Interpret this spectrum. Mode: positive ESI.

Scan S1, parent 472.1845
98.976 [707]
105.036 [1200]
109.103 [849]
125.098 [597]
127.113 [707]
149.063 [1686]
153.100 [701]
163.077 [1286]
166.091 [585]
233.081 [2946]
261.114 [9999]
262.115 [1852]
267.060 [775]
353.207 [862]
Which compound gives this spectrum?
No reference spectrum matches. No confident formula. By mass alone: 125.098 C8H13O+, 109.103 C8H13+. RT = 5.9 min

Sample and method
Organism or sample type: Homo sapiens
MS platform: maXis
Preparation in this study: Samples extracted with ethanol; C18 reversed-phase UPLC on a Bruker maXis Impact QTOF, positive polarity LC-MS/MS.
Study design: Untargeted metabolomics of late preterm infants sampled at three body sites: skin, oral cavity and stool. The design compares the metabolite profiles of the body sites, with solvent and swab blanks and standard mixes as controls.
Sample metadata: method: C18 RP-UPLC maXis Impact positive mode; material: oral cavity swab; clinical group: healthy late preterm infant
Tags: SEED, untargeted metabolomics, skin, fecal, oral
